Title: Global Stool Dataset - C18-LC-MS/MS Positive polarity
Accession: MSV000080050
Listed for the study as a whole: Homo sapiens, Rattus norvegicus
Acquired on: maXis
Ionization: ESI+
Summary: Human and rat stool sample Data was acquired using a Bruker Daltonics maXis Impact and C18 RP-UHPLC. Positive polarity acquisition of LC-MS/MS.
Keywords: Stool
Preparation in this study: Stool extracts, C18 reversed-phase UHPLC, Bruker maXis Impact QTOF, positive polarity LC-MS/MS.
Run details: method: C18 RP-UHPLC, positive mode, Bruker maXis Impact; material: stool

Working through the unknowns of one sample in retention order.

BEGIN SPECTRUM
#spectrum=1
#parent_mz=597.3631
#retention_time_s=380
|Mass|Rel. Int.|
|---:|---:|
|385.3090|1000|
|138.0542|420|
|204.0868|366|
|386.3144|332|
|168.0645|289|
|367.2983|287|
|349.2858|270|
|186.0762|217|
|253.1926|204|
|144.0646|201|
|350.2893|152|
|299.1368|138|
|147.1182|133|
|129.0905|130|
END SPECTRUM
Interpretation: Tentative composition C32H53O10+.

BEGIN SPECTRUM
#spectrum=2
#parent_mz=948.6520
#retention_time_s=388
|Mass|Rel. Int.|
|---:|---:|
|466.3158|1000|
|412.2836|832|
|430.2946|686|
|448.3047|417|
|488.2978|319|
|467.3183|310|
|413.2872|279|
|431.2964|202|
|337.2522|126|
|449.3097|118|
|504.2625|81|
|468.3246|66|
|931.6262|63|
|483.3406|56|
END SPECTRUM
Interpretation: Likely glycocholic acid, CC(CCC(=O)NCC(=O)O)C1CCC2C3C(O)CC4CC(O)CCC4(C)C3CC(O)C12C (C26H43NO6, [2M+NH4]+). Class: Steroids and steroid derivatives. This ion alone may not settle the call. (p = 0.81).
Fragment ions: 931.6262 C52H87N2O12+ loss of NH3; 504.2625 C33H34N3O2+; 483.3406 C26H47N2O6+; 466.3158 C26H44NO6+; 448.3047 C26H42NO5+; 430.2946 C26H40NO4+; 412.2836 C26H38NO3+; 337.2522 C24H33O+

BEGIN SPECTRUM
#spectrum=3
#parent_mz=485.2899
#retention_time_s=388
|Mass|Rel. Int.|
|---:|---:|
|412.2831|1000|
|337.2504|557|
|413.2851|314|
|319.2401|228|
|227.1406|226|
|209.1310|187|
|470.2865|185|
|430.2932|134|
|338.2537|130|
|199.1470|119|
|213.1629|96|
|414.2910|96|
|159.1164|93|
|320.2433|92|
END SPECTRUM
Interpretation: Tentative composition C27H42NaO6+. This ion alone may not settle the call. (p = 0.68).
Fragment ions: 412.2831 C23H40O6+•; 213.1629 C16H21+; 209.1310 C16H17+; 199.1470 C15H19+; 159.1164 C12H15+

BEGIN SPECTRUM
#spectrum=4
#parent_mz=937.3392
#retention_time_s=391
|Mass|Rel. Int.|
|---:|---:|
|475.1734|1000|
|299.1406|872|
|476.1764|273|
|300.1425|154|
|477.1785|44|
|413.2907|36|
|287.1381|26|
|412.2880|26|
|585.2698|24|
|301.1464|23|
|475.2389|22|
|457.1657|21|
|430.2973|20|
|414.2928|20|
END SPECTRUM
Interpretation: Tentatively Bilirubin diglucuronide, C=CC1=C(C)C(=Cc2[nH]c(Cc3[nH]c(C=C4NC(=O)C(C)=C4C=C)c(C)c3CCC(=O)OC3OC(C(=O)O)C(O)C(O)C3O)c(CCC(=O)OC3OC(C(=O)O)C(O)C(O)C3O)c2C)NC1=O or a related isomer (C45H52N4O18, [M+H]+). Class: Tetrapyrroles and derivatives. (p = 0.52).
Ranked candidates for C45H52N4O18 [M+H]+: Bilirubin diglucuronide, C=CC1=C(C)C(=Cc2[nH]c(Cc3[nH]c(C=C4NC(=O)C(C)=C4C=C)c(C)c3CCC(=O)OC3OC(C(=O)O)C(O)C(O)C3O)c(CCC(=O)OC3OC(C(=O)O)C(O)C(O)C3O)c2C)NC1=O: 30%; C=CC1=C(C)C(OC(=O)C2OC(O)C(O)C(O)C2O)=NC1=Cc1[nH]c(Cc2[nH]c(C=C3N=C(OC(=O)C4OC(O)C(O)C(O)C4O)C(C=C)=C3C)c(C)c2CCC(=O)O)c(CCC(=O)O)c1C: 4%; not listed: 66%

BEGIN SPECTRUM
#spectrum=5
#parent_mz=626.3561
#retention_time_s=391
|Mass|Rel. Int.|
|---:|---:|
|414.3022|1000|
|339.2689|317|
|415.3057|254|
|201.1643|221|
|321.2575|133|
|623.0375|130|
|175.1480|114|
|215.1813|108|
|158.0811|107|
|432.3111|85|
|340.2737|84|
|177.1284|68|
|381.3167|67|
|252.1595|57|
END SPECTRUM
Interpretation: The ion is C32H52NO11+.

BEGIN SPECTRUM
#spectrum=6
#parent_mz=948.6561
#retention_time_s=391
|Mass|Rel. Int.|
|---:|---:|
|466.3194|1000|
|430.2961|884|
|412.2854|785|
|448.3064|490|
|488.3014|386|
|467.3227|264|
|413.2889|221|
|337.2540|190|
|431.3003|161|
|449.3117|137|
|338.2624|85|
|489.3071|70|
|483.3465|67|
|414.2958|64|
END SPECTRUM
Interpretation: Tentatively glycocholic acid, CC(CCC(=O)NCC(=O)O)C1CCC2C3C(O)CC4CC(O)CCC4(C)C3CC(O)C12C or a related isomer (C26H43NO6, [2M+NH4]+). This ion alone may not settle the call. (p = 0.66).
Fragment ions: 483.3465 C31H47O4+; 466.3194 C32H40N3+; 448.3064 C26H42NO5+; 338.2624 C15H36N3O5+; 337.2540 C24H33O+

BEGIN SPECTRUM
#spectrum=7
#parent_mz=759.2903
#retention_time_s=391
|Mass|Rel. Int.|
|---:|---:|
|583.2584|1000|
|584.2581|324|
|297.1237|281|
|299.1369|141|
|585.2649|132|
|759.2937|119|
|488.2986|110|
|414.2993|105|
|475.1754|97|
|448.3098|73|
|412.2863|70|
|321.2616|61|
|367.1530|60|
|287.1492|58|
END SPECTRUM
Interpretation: The ion is C39H43N4O12+. This scan alone may not settle the call.

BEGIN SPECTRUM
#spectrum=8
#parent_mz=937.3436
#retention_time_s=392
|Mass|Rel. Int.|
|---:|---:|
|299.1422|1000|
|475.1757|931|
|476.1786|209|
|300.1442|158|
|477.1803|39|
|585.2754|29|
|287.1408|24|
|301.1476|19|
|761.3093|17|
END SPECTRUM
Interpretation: Tentatively Bilirubin diglucuronide, C=CC1=C(C)C(=Cc2[nH]c(Cc3[nH]c(C=C4NC(=O)C(C)=C4C=C)c(C)c3CCC(=O)OC3OC(C(=O)O)C(O)C(O)C3O)c(CCC(=O)OC3OC(C(=O)O)C(O)C(O)C3O)c2C)NC1=O or a related isomer (C45H52N4O18, [M+H]+). Class: Tetrapyrroles and derivatives. (p = 0.52).
Ranked candidates for C45H52N4O18 [M+H]+: Bilirubin diglucuronide, C=CC1=C(C)C(=Cc2[nH]c(Cc3[nH]c(C=C4NC(=O)C(C)=C4C=C)c(C)c3CCC(=O)OC3OC(C(=O)O)C(O)C(O)C3O)c(CCC(=O)OC3OC(C(=O)O)C(O)C(O)C3O)c2C)NC1=O: 30%; C=CC1=C(C)C(OC(=O)C2OC(O)C(O)C(O)C2O)=NC1=Cc1[nH]c(Cc2[nH]c(C=C3N=C(OC(=O)C4OC(O)C(O)C(O)C4O)C(C=C)=C3C)c(C)c2CCC(=O)O)c(CCC(=O)O)c1C: 4%; not listed: 66%

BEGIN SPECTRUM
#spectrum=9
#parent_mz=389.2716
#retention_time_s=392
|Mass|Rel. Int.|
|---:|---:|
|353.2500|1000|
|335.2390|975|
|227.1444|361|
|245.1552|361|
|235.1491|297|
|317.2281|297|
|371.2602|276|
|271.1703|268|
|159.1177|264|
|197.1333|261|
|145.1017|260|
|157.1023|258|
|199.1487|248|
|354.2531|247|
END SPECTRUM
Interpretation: The ion is C24H37O4+. This scan alone may not settle the call.

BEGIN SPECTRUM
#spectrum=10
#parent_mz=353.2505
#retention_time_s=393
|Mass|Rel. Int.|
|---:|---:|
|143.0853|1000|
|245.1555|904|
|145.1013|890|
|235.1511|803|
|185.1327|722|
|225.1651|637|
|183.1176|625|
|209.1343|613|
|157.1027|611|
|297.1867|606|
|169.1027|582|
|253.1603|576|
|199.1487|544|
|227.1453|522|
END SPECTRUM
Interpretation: Mass differences fit C4H8 to 297.1867. Ranked ion formulas (unconfirmed): C21H37O2S+ (score 0.54, explains 85%). The first would be C21H36O2S as [M+H]+. Under C21H37O2S+: peaks explained: 297.1867 C17H29O2S+, 253.1603 C15H25OS+, 245.1555 C13H25O2S+, 235.1511 C15H23S+, 227.1453 C13H23OS+, 225.1651 C14H25S+, 209.1343 C13H21S+, 185.1327 C14H17+, 169.1027 C10H17S+, 145.1013 C11H13+, 143.0853 C11H11+.

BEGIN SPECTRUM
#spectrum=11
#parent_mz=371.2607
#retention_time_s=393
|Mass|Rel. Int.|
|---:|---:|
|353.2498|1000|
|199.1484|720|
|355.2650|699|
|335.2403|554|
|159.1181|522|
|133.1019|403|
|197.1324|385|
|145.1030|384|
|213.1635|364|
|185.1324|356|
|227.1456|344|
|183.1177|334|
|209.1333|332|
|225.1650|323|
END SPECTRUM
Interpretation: The ion is C24H35O3+. This scan alone may not settle the call.

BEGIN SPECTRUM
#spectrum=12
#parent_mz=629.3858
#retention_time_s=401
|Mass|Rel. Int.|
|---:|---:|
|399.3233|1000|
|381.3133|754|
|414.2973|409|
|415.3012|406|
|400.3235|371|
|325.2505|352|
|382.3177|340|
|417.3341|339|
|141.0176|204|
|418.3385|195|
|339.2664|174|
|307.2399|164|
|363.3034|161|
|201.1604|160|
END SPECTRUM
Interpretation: Tentative composition C33H57O11+. (p = 0.54).
Fragment ions: 417.3341 C27H45O3+; 415.3012 C23H43O6+; 399.3233 C27H43O2+; 339.2664 C24H35O+; 325.2505 C23H33O+; 307.2399 C23H31+; 141.0176 C6H5O4+

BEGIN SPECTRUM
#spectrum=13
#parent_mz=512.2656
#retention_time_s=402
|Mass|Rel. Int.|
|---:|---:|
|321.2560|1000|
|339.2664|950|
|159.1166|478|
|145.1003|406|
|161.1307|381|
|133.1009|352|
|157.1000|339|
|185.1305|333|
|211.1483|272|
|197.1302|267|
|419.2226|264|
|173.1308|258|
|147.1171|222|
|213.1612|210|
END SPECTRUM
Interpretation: Tentative composition C26H42NO7S+. Class: Steroids and steroid derivatives. (p = 0.67).
Ranked candidates for C26H41NO7S [M+H]+: CC(CCC(=O)NCC(=O)O)C1CCC2C3CC=C4CC(OS(=O)(=O)O)CCC4(C)C3CCC12C: 13%; not listed: 87%
Fragment ions: 419.2226 C24H35O4S+ loss of C2H7NO3; 339.2664 C24H35O+ loss of C2H7NO6S; 321.2560 C24H33+ loss of C2H9NO7S; 211.1483 C16H19+; 185.1305 C14H17+; 173.1308 C13H17+; 161.1307 C12H17+; 159.1166 C12H15+; 157.1000 C12H13+; 147.1171 C11H15+; 145.1003 C11H13+; 133.1009 C10H13+

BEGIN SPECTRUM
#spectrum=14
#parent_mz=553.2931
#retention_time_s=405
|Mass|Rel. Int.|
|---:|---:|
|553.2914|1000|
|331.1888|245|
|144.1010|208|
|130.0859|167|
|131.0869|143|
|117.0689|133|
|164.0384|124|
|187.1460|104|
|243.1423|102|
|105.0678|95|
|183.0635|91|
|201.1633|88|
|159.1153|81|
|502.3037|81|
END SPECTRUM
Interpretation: Unassigned.

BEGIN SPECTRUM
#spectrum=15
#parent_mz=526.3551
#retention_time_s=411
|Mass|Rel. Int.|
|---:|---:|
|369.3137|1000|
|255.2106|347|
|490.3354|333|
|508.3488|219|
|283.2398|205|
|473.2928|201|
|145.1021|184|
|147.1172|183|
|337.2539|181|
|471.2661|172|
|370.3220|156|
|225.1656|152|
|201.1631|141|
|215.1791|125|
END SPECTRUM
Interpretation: C29H52NO5S+; most likely C29H51NO5S as [M+H]+. No structure assigned. Class: Steroids and steroid derivatives. This scan alone may not settle the call. (p = 0.90).
Fragment ions: 490.3354 C29H48NO3S+ loss of 2 H2O; 370.3220 C26H42O+•; 369.3137 C26H41O+ loss of C3H11NO4S; 337.2539 C21H37OS+ loss of C8H15NO4; 283.2398 C21H31+; 255.2106 C19H27+; 225.1656 C14H25S+; 215.1791 C16H23+; 201.1631 C15H21+; 147.1172 C11H15+

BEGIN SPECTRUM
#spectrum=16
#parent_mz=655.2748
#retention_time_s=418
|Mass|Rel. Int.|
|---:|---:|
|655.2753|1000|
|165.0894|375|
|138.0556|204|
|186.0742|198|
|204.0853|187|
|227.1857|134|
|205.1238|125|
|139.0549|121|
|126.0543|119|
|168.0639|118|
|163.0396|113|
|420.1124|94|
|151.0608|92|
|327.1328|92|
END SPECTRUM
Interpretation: Fragments with one fitting formula: 138.0556 C7H8NO2+.

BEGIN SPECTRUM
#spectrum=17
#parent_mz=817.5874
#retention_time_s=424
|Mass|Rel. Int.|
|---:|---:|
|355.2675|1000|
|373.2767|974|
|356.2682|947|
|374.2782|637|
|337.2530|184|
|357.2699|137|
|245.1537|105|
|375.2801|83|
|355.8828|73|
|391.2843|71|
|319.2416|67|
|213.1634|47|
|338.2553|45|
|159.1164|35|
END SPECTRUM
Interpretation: The ion is C48H81O10+.

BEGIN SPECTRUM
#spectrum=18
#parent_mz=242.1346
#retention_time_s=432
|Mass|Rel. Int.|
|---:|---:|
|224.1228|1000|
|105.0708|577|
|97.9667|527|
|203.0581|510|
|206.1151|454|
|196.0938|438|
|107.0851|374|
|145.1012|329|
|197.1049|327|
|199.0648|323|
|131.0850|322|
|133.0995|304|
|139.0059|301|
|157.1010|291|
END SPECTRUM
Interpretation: Mass differences fit H2O to 224.1228. Fragments with one fitting formula: 105.0708 C8H9+.

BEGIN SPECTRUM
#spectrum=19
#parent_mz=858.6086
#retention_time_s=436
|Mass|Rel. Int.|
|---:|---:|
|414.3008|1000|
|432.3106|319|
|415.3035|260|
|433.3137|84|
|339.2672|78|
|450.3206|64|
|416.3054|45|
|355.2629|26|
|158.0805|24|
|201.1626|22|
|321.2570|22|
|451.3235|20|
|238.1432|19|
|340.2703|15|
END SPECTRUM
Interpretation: Tentative composition C50H84NO10+. This ion alone may not settle the call. (p = 0.61).
Fragment ions: 450.3206 C26H44NO5+; 432.3106 C26H42NO4+; 414.3008 C26H40NO3+; 339.2672 C24H35O+

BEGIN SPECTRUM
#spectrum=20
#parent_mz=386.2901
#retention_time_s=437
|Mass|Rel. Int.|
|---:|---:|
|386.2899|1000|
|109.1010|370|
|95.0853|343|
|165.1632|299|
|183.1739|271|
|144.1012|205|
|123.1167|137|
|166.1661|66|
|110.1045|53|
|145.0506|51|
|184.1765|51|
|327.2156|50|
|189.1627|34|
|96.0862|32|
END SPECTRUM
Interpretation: C21H40NO5+; most likely C21H39NO5 as [M+H]+. No structure assigned. (p = 0.82).
Fragment ions: 386.2899 C21H40NO5+ precursor; 327.2156 C18H31O5+ loss of C3H9N; 189.1627 C14H21+ loss of C7H19NO5; 183.1739 C12H23O+; 165.1632 C12H21+; 145.0506 C9H7NO+•; 144.1012 C7H14NO2+; 123.1167 C9H15+; 109.1010 C8H13+; 95.0853 C7H11+

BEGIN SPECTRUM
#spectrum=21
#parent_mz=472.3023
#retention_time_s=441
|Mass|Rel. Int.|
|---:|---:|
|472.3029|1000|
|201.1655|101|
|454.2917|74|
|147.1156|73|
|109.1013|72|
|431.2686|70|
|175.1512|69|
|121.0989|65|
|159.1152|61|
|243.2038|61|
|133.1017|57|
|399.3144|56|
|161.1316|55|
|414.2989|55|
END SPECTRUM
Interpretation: Tentative composition C26H43NNaO5+. This scan alone may not settle the call.

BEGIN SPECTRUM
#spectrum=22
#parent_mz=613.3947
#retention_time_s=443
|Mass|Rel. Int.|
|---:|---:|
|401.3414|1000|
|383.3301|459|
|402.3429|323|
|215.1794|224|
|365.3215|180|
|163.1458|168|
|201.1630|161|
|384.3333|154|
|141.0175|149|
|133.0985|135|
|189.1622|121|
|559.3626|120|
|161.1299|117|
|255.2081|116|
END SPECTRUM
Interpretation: C33H57O10+; most likely C33H56O10 as [M+H]+. No structure assigned. Class: Steroids and steroid derivatives. (p = 0.87).
Fragment ions: 559.3626 C33H51O7+ loss of 3 H2O; 401.3414 C27H45O2+; 383.3301 C27H43O+; 255.2081 C19H27+; 215.1794 C16H23+; 201.1630 C15H21+; 189.1622 C14H21+; 141.0175 C6H5O4+

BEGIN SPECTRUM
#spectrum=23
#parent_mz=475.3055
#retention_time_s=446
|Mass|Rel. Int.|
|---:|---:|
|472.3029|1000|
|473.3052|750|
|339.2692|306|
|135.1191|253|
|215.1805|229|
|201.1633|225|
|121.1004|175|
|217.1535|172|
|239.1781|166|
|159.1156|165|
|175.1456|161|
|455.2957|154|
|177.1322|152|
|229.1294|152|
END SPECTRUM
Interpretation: Tentative composition C28H43O6+. This scan alone may not settle the call. Some main peaks are unassigned, so the spectrum may be mixed.

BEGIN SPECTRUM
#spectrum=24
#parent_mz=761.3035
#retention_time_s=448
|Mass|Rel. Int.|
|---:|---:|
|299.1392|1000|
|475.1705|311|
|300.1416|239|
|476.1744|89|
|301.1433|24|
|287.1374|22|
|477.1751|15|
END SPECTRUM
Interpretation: Tentatively Bilirubin glucuronide, C=CC1=C(C)C(=Cc2[nH]c(Cc3[nH]c(C=C4NC(=O)C(C)=C4C=C)c(C)c3CCC(=O)O)c(CCC(=O)OC3OC(C(=O)O)C(O)C(O)C3O)c2C)NC1=O or a related isomer (C39H44N4O12, [M+H]+). (p = 0.53).
Ranked candidates for C39H44N4O12 [M+H]+: Bilirubin glucuronide, C=CC1=C(C)C(=Cc2[nH]c(Cc3[nH]c(C=C4NC(=O)C(C)=C4C=C)c(C)c3CCC(=O)O)c(CCC(=O)OC3OC(C(=O)O)C(O)C(O)C3O)c2C)NC1=O: 23%; mono(glucosyluronic acid)bilirubin, C=CC1=C(C)C(=Cc2[nH]c(Cc3[nH]c(C=C4NC(=O)C(C)=C4C=C)c(C)c3CCC(=O)OC3OC(C(=O)O)C(O)C(O)C3O)c(CCC(=O)O)c2C)NC1=O: 21%; C=CC1=C(C)C(=Cc2[nH]c(Cc3[nH]c(C=C4NC(=O)C(C)=C4C=C)c(C)c3CCC(=O)O)c(CCC(=O)OC3C(O)C(O)OC(C(=O)O)C3O)c2C)NC1=O: 3%; C=CC1=C(C)C(=Cc2[nH]c(Cc3[nH]c(C=C4NC(=O)C(C)=C4C=C)c(C)c3CCC(=O)O)c(CCC(=O)OC3C(O)OC(C(=O)O)C(O)C3O)c2C)NC1=O: 3%; not listed: 50%
Fragment ions: 299.1392 C17H19N2O3+

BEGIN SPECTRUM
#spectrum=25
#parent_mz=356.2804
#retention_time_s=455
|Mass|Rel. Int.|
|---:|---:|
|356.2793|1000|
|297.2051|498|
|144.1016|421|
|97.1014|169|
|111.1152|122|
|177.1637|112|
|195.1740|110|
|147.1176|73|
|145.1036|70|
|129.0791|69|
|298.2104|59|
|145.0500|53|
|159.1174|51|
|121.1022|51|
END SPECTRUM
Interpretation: Tentatively the lipid CAR 13:1 (C20H37NO4, [M+H]+). (p = 0.54).
Fragment ions: 356.2793 C20H38NO4+ precursor; 297.2051 C17H29O4+ loss of C3H9N; 195.1740 C13H23O+ loss of C7H15NO3; 177.1637 C13H21+ loss of C7H17NO4; 159.1174 C12H15+ loss of C8H23NO4; 145.0500 C6H9O4+; 144.1016 C7H14NO2+; 111.1152 C8H15+; 97.1014 C7H13+

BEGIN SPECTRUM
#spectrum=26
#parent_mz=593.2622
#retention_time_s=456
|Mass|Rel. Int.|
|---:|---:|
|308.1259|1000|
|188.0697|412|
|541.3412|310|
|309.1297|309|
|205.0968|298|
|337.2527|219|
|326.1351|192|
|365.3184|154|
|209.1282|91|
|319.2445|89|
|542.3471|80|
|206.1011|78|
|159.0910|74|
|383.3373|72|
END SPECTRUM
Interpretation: The ion is C34H38N2NaO6+. This scan alone may not settle the call. (p = 0.93).
Fragment ions: 337.2527 C24H33O+; 188.0697 C11H10NO2+; 159.0910 C10H11N2+

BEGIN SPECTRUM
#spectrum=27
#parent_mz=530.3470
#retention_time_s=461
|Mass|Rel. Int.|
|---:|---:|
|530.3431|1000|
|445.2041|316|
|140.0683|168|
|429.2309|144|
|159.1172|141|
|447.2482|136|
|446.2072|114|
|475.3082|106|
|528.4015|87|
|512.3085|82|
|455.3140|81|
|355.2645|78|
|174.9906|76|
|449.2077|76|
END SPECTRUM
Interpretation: Tentative composition C29H49NNaO6+. This scan alone may not settle the call.

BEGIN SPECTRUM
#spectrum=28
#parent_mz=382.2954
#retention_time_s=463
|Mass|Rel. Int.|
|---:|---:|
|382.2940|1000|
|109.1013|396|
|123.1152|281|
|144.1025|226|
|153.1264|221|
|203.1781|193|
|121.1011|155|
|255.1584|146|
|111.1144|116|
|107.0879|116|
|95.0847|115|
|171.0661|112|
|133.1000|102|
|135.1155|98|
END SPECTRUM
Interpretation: Tentative composition C22H40NO4+. (p = 0.82).
Fragment ions: 255.1584 C14H23O4+ loss of C8H17N; 203.1781 C15H23+ loss of C7H17NO4; 153.1264 C10H17O+; 144.1025 C7H14NO2+; 135.1155 C10H15+; 133.1000 C10H13+; 123.1152 C9H15+; 121.1011 C9H13+; 109.1013 C8H13+; 95.0847 C7H11+

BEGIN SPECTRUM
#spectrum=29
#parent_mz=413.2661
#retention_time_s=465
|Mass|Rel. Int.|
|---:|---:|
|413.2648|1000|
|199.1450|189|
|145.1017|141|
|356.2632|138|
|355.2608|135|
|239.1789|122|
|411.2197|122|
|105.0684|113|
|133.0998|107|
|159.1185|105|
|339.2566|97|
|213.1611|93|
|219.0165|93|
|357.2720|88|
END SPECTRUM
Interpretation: Tentative composition C24H38NaO4+. (p = 0.84).
Ranked candidates for C24H38O4 [M+Na]+: 3a,7k-chenodeoxy-cholic-acid, CC(CCC(=O)O)C1CCC2C3C(=O)CC4CC(O)CCC4(C)C3CCC12C: 17%; Apocholic acid, CC(CCC(=O)O)C1CCC2=C3CCC4CC(O)CCC4(C)C3CC(O)C21C: 8%; 12alpha-hydroxy-3-oxo-5beta-cholan-24-oate, CC(CCC(=O)O)C1CCC2C3CCC4CC(=O)CCC4(C)C3CC(O)C12C: 7%; 12-Ketolithocholic acid, CC(CCC(=O)O)C1CCC2C3CCC4CC(O)CCC4(C)C3CC(=O)C12C: 6%; not listed: 62%
Fragment ions: 413.2648 C24H38NaO4+ precursor; 239.1789 C18H23+ loss of C6H15NaO4; 145.1017 C11H13+; 133.0998 C10H13+; 105.0684 C8H9+
